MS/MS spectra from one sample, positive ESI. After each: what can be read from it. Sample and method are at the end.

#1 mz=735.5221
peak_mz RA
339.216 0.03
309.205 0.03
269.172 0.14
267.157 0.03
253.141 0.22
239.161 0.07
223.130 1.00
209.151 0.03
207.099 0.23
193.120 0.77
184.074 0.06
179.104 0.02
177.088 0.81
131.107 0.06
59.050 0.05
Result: Fragments with one fitting formula: 131.107 C7H15O2+. Tentative formulas, best first: C37H76NaO12+, score 0.26. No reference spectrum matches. Elutes at 8.2 min.

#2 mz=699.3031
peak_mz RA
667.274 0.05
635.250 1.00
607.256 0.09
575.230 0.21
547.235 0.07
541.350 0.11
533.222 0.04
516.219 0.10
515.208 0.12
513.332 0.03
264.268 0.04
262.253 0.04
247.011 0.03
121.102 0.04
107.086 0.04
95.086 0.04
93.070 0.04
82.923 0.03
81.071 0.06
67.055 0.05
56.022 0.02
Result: C38H43N4O9+; most likely C38H42N4O9 as [M+H]+. No structure assigned. Likely class: Tetrapyrroles and derivatives. Elutes at 7.9 min.
Candidates for C38H42N4O9 [M+H]+, with the chance of each: COC(=O)CCC1=C(CC(=O)OC)c2cc3[nH]c(cc4nc(cc5[nH]c(cc1n2)c(CCC(=O)OC)c5CC(=O)OC)C(C)(C)C4=O)c(C)c3C 0.09; COC(=O)CCC1=C(CC(=O)OC)c2cc3[nH]c(cc4nc(cc5[nH]c(cc1n2)c(CCC(=O)OC)c5CC(=O)OC)C(=O)C4(C)C)c(C)c3C 0.05; CCc1c(C)c2cc3[nH]c(cc4nc(c(C(=O)C(=O)OC)c5nc(cc1[nH]2)C(C)=C5C(=O)OC)C(CCC(=O)OC)C4C)c(C)c3CC(=O)OC (in silico) 0.05; CCc1c(C)c2cc3[nH]c(cc4nc(c(C(C(=O)OC)C(=O)OC)c5nc(cc1[nH]2)C(C)=C5C(=O)OC)C(CCC(=O)OC)C4C)c(C)c3C=O (in silico) 0.04; something else 0.77
Peaks: 667.274 C37H39N4O8+ loss of CH4O; 635.250 C36H35N4O7+ loss of C2H8O2; 607.256 C35H35N4O6+ loss of C3H8O3; 516.219 C34H30NO4+ loss of C4H13N3O5; 515.208 C31H31O7+ loss of C7H12N4O2; 262.253 C18H32N+; 93.070 C7H9+; 81.071 C6H9+; 67.055 C5H7+

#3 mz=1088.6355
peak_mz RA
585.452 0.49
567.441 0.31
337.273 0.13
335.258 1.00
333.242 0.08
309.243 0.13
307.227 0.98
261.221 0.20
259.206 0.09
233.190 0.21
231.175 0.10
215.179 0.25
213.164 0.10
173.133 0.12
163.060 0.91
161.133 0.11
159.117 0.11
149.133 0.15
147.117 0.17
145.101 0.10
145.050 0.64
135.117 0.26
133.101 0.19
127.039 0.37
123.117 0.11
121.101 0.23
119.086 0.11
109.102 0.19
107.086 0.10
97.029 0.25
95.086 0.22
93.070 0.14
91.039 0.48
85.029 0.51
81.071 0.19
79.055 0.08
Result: Fragments with one fitting formula: 173.133 C13H17+, 161.133 C12H17+, 159.117 C12H15+, 149.133 C11H17+, 147.117 C11H15+, 145.101 C11H13+, 135.117 C10H15+, 133.101 C10H13+, 127.039 C6H7O3+, 123.117 C9H15+, 121.101 C9H13+, 119.086 C9H11+, 109.102 C8H13+, 107.086 C8H11+, 97.029 C5H5O2+, 95.086 C7H11+, 93.070 C7H9+, 91.039 C3H7O3+, 85.029 C4H5O2+, 81.071 C6H9+, 79.055 C6H7+. No confident formula. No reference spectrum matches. Elutes at 8.2 min.

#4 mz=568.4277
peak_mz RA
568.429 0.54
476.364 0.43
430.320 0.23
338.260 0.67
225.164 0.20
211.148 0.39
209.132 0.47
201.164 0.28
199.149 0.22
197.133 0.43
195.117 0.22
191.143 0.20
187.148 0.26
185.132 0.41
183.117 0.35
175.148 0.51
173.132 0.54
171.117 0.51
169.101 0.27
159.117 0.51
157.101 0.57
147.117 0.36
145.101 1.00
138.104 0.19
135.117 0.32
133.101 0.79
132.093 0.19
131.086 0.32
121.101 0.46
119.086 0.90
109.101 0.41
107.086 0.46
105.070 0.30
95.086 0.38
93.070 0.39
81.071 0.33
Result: Fragments with one fitting formula: 173.132 C13H17+, 171.117 C13H15+, 169.101 C13H13+, 159.117 C12H15+, 157.101 C12H13+, 147.117 C11H15+, 145.101 C11H13+, 135.117 C10H15+, 133.101 C10H13+, 131.086 C10H11+, 121.101 C9H13+, 119.086 C9H11+, 109.101 C8H13+, 107.086 C8H11+, 105.070 C8H9+, 95.086 C7H11+, 93.070 C7H9+, 81.071 C6H9+. Tentative formulas, best first: C36H59NO2P+, score 0.13. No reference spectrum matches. Elutes at 7.9 min.

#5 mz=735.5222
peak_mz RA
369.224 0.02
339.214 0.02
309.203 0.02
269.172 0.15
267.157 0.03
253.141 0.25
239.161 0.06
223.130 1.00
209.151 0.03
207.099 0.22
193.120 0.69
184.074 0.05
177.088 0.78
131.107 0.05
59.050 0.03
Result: Fragments with one fitting formula: 131.107 C7H15O2+. Tentative formulas, best first: C37H76NaO12+, score 0.27. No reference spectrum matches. Elutes at 8.1 min.

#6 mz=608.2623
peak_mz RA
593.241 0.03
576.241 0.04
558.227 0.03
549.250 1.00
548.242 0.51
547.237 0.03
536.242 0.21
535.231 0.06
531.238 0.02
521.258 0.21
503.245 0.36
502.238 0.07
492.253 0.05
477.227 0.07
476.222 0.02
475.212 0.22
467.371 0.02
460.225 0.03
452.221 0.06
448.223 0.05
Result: Best ion formula, uncertain: C35H35N4O6+. The selected precursor is its M+1 isotope peak. Elutes at 8.0 min.

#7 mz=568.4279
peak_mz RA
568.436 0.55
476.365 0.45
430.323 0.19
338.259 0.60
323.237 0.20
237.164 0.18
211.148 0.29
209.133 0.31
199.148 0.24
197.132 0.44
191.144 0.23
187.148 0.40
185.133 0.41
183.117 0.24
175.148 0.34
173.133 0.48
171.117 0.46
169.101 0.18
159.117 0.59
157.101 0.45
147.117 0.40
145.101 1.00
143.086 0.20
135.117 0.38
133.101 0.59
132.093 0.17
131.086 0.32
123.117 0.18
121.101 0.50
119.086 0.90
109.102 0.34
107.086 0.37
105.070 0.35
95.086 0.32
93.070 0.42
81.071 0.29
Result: Fragments with one fitting formula: 173.133 C13H17+, 171.117 C13H15+, 169.101 C13H13+, 159.117 C12H15+, 157.101 C12H13+, 147.117 C11H15+, 145.101 C11H13+, 143.086 C11H11+, 135.117 C10H15+, 133.101 C10H13+, 131.086 C10H11+, 123.117 C9H15+, 121.101 C9H13+, 119.086 C9H11+, 109.102 C8H13+, 107.086 C8H11+, 105.070 C8H9+, 95.086 C7H11+, 93.070 C7H9+, 81.071 C6H9+. Tentative formulas, best first: C36H59NO2P+, score 0.12. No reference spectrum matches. Elutes at 7.9 min.

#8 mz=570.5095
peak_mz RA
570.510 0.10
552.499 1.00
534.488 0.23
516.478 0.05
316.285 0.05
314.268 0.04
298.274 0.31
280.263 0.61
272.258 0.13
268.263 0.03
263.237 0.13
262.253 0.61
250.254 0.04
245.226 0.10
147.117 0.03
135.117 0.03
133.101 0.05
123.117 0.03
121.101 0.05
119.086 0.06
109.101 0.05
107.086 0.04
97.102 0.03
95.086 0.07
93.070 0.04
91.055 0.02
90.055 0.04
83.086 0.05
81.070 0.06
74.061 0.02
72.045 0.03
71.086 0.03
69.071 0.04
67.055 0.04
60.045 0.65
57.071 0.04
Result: C34H68NO5+; most likely C34H67NO5 as [M+H]+. No structure assigned. Elutes at 8.4 min.
Peaks: 570.510 C34H68NO5+ precursor; 552.499 C34H66NO4+ loss of H2O; 534.488 C34H64NO3+ loss of 2 H2O; 516.478 C34H62NO2+ loss of 3 H2O; 316.285 C18H38NO3+; 314.268 C18H36NO3+; 298.274 C18H36NO2+; 280.263 C18H34NO+; 272.258 C16H34NO2+; 263.237 C18H31O+; 262.253 C18H32N+; 245.226 C18H29+; 133.101 C10H13+; 121.101 C9H13+; 119.086 C9H11+; 109.101 C8H13+; 107.086 C8H11+; 95.086 C7H11+; 83.086 C6H11+; 81.070 C6H9+; 69.071 C5H9+; 60.045 C2H6NO+

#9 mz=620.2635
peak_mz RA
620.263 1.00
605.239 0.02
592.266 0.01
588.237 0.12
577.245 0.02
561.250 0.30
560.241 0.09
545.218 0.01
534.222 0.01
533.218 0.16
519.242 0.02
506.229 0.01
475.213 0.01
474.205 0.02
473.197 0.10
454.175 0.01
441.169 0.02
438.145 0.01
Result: Neutral losses: CH4O to 588.237, C2H4O2 to 560.241. Tentative formulas, best first: C38H38NO7+, score 0.31. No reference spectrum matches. Elutes at 8.4 min.

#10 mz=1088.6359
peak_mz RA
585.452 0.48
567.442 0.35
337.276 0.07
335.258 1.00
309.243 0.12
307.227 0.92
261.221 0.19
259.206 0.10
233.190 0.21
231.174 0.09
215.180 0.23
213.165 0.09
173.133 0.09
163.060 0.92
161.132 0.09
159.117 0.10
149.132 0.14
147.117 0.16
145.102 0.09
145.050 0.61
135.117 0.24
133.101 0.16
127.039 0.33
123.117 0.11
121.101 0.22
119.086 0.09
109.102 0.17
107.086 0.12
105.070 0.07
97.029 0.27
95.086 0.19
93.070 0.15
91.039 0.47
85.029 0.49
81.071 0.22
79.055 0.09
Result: Fragments with one fitting formula: 173.133 C13H17+, 161.132 C12H17+, 159.117 C12H15+, 149.132 C11H17+, 147.117 C11H15+, 145.102 C11H13+, 135.117 C10H15+, 133.101 C10H13+, 127.039 C6H7O3+, 123.117 C9H15+, 121.101 C9H13+, 119.086 C9H11+, 109.102 C8H13+, 107.086 C8H11+, 105.070 C8H9+, 97.029 C5H5O2+, 95.086 C7H11+, 93.070 C7H9+, 91.039 C3H7O3+, 85.029 C4H5O2+, 81.071 C6H9+, 79.055 C6H7+. No confident formula. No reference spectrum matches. Elutes at 8.2 min.

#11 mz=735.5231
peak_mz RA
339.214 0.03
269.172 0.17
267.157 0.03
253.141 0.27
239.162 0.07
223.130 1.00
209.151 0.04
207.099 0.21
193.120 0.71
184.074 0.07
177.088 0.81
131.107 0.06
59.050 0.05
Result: Fragments with one fitting formula: 131.107 C7H15O2+. Tentative formulas, best first: C37H76NaO12+, score 0.25. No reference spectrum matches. Elutes at 8.1 min.

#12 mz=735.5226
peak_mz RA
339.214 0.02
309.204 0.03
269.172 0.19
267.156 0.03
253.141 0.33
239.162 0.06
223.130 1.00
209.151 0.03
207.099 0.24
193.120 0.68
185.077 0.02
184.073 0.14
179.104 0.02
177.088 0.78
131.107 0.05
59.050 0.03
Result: Fragments with one fitting formula: 131.107 C7H15O2+. Tentative formulas, best first: C37H76NaO12+, score 0.11. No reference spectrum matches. Elutes at 8.1 min.

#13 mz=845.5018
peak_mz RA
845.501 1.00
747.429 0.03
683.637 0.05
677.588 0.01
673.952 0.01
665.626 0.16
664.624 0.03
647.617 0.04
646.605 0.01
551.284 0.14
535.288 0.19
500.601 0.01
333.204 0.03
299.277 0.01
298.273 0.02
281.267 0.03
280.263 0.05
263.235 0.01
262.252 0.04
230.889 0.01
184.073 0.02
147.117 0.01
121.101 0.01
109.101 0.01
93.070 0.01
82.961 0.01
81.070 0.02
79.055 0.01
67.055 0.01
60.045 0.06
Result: Fragments with one fitting formula: 147.117 C11H15+, 121.101 C9H13+, 109.101 C8H13+, 93.070 C7H9+, 81.070 C6H9+, 79.055 C6H7+, 60.045 C2H6NO+. No confident formula. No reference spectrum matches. Elutes at 8.2 min.

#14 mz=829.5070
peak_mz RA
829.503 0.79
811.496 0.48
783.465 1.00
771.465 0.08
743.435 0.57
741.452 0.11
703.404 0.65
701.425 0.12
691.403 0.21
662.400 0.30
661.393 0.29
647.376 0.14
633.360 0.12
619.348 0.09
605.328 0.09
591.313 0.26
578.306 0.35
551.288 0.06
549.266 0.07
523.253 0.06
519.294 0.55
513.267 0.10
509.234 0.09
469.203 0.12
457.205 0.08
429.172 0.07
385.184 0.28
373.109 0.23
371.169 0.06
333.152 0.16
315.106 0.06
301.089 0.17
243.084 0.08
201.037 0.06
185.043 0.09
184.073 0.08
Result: Neutral losses: H2O to 811.496, C2H6O to 783.465. No confident formula. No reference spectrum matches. Elutes at 8.4 min.

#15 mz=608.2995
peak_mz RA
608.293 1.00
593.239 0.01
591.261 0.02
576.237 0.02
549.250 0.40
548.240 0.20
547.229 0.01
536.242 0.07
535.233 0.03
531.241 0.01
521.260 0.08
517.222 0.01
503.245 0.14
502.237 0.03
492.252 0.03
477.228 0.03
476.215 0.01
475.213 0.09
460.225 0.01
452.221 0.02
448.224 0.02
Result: Tentative formulas, best first: C31H47NO9P+, score 0.17. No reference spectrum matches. Elutes at 8.0 min.

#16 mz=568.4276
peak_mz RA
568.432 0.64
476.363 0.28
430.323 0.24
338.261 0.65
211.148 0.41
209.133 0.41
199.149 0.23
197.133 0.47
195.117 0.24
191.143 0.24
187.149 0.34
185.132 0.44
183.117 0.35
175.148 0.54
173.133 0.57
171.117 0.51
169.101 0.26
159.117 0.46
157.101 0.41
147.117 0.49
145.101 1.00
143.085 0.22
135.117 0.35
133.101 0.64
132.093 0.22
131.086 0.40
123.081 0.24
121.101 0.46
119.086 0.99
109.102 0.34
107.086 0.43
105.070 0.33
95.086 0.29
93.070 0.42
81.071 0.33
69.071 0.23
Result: Fragments with one fitting formula: 173.133 C13H17+, 171.117 C13H15+, 169.101 C13H13+, 159.117 C12H15+, 157.101 C12H13+, 147.117 C11H15+, 145.101 C11H13+, 143.085 C11H11+, 135.117 C10H15+, 133.101 C10H13+, 131.086 C10H11+, 123.081 C8H11O+, 121.101 C9H13+, 119.086 C9H11+, 109.102 C8H13+, 107.086 C8H11+, 105.070 C8H9+, 95.086 C7H11+, 93.070 C7H9+, 81.071 C6H9+, 69.071 C5H9+. Tentative formulas, best first: C36H59NO2P+, score 0.13. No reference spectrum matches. Elutes at 7.9 min.

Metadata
Sample origin: Elettaria cardamomum
Acquired on: Orbitrap Fusion
Material: leaf
Setting: botanical garden, adult live plants
Title: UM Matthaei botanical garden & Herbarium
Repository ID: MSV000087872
